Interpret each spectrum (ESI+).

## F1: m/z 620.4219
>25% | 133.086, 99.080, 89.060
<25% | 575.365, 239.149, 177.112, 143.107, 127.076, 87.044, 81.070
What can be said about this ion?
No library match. Formula: undetermined. Fragments with one fitting formula: 143.107 C8H15O2+, 133.086 C6H13O3+, 127.076 C7H11O2+, 99.080 C6H11O+, 89.060 C4H9O2+, 87.044 C4H7O2+, 81.070 C6H9+. Often a marker: 133.086 (polyethylene glycol unit), 89.060 (polyethylene glycol unit); isomers are possible. Retention 5.5 min.

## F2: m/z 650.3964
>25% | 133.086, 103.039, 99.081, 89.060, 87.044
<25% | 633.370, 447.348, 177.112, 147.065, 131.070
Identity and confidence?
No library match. Formula: undetermined. Fragments with one fitting formula: 147.065 C6H11O4+, 133.086 C6H13O3+, 131.070 C6H11O3+, 103.039 C4H7O3+, 99.081 C6H11O+, 89.060 C4H9O2+, 87.044 C4H7O2+. Often a marker: 133.086 (polyethylene glycol unit), 89.060 (polyethylene glycol unit); isomers are possible. Retention 5.7 min.

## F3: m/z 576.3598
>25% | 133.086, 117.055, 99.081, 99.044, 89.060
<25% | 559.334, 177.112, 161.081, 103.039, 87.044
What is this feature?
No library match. Formula: undetermined. Fragments with one fitting formula: 161.081 C7H13O4+, 133.086 C6H13O3+, 117.055 C5H9O3+, 103.039 C4H7O3+, 99.081 C6H11O+, 99.044 C5H7O2+, 89.060 C4H9O2+, 87.044 C4H7O2+. Often a marker: 133.086 (polyethylene glycol unit), 89.060 (polyethylene glycol unit); isomers are possible. Retention 5.7 min.

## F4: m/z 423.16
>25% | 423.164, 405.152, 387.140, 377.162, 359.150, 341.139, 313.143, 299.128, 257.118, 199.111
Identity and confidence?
Likely calcium adduct ion: CaC16H33NO7S+. Estimated probability 0.53. Retention 5.4 min.

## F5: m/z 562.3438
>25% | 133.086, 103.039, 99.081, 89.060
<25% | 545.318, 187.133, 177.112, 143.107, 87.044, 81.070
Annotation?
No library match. Formula: undetermined. Fragments with one fitting formula: 143.107 C8H15O2+, 133.086 C6H13O3+, 103.039 C4H7O3+, 99.081 C6H11O+, 89.060 C4H9O2+, 87.044 C4H7O2+, 81.070 C6H9+. Often a marker: 133.086 (polyethylene glycol unit), 89.060 (polyethylene glycol unit); isomers are possible. Retention 5.5 min.

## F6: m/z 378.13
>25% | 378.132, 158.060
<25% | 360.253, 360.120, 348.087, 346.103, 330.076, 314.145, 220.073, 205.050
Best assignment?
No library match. Formula: undetermined. Retention 5.4 min.

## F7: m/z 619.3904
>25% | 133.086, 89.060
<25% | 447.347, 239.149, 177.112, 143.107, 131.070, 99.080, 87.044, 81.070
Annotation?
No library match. Formula: undetermined. Fragments with one fitting formula: 143.107 C8H15O2+, 133.086 C6H13O3+, 99.080 C6H11O+, 89.060 C4H9O2+, 87.044 C4H7O2+, 81.070 C6H9+. Often a marker: 133.086 (polyethylene glycol unit), 89.060 (polyethylene glycol unit); isomers are possible. Retention 5.6 min.

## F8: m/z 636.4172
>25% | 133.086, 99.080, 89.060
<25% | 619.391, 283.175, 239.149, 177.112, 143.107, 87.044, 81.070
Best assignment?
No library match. Formula: undetermined. Fragments with one fitting formula: 143.107 C8H15O2+, 133.086 C6H13O3+, 99.080 C6H11O+, 89.060 C4H9O2+, 87.044 C4H7O2+, 81.070 C6H9+. Often a marker: 133.086 (polyethylene glycol unit), 89.060 (polyethylene glycol unit); isomers are possible. Retention 5.6 min.

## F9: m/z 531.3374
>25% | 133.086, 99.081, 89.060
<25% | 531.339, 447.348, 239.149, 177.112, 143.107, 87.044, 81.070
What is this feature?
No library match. Formula: undetermined. Fragments with one fitting formula: 143.107 C8H15O2+, 133.086 C6H13O3+, 99.081 C6H11O+, 89.060 C4H9O2+, 87.044 C4H7O2+, 81.070 C6H9+. Often a marker: 133.086 (polyethylene glycol unit), 89.060 (polyethylene glycol unit); isomers are possible. Retention 5.3 min.

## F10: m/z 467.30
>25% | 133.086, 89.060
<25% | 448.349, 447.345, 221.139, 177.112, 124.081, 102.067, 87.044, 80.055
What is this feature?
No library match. Formula: undetermined. Fragments with one fitting formula: 133.086 C6H13O3+, 89.060 C4H9O2+, 87.044 C4H7O2+. Often a marker: 133.086 (polyethylene glycol unit), 89.060 (polyethylene glycol unit); isomers are possible. Retention 5.5 min.

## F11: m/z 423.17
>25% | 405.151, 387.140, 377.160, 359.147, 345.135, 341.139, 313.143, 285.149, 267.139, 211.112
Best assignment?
Likely calcium adduct ion: CaC17H34NO6Cl+. Estimated probability 0.61. Retention 5.6 min.

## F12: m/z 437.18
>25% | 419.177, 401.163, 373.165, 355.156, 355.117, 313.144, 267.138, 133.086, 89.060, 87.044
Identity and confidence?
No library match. Formula: undetermined. Fragments with one fitting formula: 133.086 C6H13O3+, 89.060 C4H9O2+, 87.044 C4H7O2+. Often a marker: 133.086 (polyethylene glycol unit), 89.060 (polyethylene glycol unit); isomers are possible. Retention 5.3 min.

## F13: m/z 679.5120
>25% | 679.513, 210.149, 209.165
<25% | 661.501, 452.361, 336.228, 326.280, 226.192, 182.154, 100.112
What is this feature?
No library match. Formula: undetermined. Fragments with one fitting formula: 100.112 C6H14N+. Retention 5.6 min.

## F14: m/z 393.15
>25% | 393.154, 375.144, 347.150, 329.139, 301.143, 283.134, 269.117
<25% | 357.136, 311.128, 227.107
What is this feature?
Likely calcium adduct ion: CaC15H31NO6S+. Estimated probability 0.52. Retention 5.3 min.

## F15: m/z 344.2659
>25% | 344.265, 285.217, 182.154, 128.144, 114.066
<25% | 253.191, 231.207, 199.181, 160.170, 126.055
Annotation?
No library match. Formula: undetermined. Fragments with one fitting formula: 160.170 C9H22NO+, 128.144 C8H18N+, 126.055 C6H8NO2+, 114.066 C4H8N3O+. Retention 5.5 min.

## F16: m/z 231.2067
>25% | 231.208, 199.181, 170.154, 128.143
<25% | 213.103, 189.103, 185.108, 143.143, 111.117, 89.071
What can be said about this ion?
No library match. Formula: undetermined. Fragments with one fitting formula: 170.154 C10H20NO+, 143.143 C9H19O+, 128.143 C8H18N+, 111.117 C8H15+, 89.071 C3H9N2O+. Retention 5.4 min.

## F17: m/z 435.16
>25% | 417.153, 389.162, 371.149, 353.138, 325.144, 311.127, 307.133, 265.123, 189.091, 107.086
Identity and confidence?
Likely calcium adduct ion: CaC17H33NO7S+. Estimated probability 0.50. Retention 5.4 min.

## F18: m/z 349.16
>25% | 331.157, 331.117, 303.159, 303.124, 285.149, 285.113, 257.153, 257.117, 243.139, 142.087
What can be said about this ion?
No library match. Formula: undetermined. Fragments with one fitting formula: 142.087 C7H12NO2+. Retention 5.6 min.

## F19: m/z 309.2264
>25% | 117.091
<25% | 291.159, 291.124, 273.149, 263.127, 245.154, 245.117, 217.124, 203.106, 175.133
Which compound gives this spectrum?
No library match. Formula: undetermined. Fragments with one fitting formula: 117.091 C6H13O2+. Retention 5.6 min.

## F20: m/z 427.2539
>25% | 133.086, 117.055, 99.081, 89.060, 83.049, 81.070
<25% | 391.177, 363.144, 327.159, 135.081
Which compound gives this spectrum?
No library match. Formula: undetermined. Fragments with one fitting formula: 135.081 C9H11O+, 133.086 C6H13O3+, 117.055 C5H9O3+, 99.081 C6H11O+, 89.060 C4H9O2+, 83.049 C5H7O+, 81.070 C6H9+. Often a marker: 133.086 (polyethylene glycol unit), 89.060 (polyethylene glycol unit); isomers are possible. Retention 5.7 min.

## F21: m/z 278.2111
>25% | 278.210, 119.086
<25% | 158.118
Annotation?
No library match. Formula: undetermined. Fragments with one fitting formula: 158.118 C8H16NO2+, 119.086 C9H11+. Retention 5.5 min.

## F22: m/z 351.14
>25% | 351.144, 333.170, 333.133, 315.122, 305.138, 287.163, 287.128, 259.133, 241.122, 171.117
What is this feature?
Likely calcium adduct ion: CaC18H28O2Cl+. Estimated probability 0.52. Retention 5.7 min.

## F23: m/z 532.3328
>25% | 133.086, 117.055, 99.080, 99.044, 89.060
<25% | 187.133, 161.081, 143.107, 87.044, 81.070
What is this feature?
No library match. Formula: undetermined. Fragments with one fitting formula: 161.081 C7H13O4+, 143.107 C8H15O2+, 133.086 C6H13O3+, 117.055 C5H9O3+, 99.080 C6H11O+, 99.044 C5H7O2+, 89.060 C4H9O2+, 87.044 C4H7O2+, 81.070 C6H9+. Often a marker: 133.086 (polyethylene glycol unit), 89.060 (polyethylene glycol unit); isomers are possible. Retention 5.6 min.

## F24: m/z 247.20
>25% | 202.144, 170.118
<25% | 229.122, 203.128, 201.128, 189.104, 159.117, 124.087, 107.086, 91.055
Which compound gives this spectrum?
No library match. Formula: undetermined. Retention 5.7 min.

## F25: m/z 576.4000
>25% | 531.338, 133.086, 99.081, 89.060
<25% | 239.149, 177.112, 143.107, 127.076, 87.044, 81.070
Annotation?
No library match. Formula: undetermined. Fragments with one fitting formula: 143.107 C8H15O2+, 133.086 C6H13O3+, 127.076 C7H11O2+, 99.081 C6H11O+, 89.060 C4H9O2+, 87.044 C4H7O2+, 81.070 C6H9+. Often a marker: 133.086 (polyethylene glycol unit), 89.060 (polyethylene glycol unit); isomers are possible. Retention 5.4 min.

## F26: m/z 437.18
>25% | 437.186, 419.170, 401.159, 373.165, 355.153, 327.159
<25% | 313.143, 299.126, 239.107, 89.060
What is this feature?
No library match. Formula: undetermined. Fragments with one fitting formula: 89.060 C4H9O2+. Often a marker: 89.060 (polyethylene glycol unit); isomers are possible. Retention 5.7 min.

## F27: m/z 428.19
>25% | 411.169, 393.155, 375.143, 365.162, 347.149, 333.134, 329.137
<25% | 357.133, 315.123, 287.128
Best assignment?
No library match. Formula: undetermined. Retention 5.4 min.

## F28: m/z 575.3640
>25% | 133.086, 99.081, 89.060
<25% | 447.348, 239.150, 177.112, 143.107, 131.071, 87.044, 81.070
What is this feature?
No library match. Formula: undetermined. Fragments with one fitting formula: 143.107 C8H15O2+, 133.086 C6H13O3+, 99.081 C6H11O+, 89.060 C4H9O2+, 87.044 C4H7O2+, 81.070 C6H9+. Often a marker: 133.086 (polyethylene glycol unit), 89.060 (polyethylene glycol unit); isomers are possible. Retention 5.5 min.

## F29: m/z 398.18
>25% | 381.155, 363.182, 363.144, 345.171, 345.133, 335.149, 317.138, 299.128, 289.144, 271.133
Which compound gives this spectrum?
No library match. Formula: undetermined. Retention 5.3 min.

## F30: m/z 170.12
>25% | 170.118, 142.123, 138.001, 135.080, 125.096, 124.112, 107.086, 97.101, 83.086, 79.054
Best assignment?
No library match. Formula: undetermined. Retention 5.7 min.

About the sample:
Source given for the study: environmental samples
MS platform: Q Exactive
Preparation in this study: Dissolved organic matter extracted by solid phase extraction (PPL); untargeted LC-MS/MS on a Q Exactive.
Extract: solid phase extraction PPL
Setting: coral reef incubation experiment
Material: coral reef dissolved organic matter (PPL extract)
Study: Coral reef DOM - REACTOME Hawaii 2017
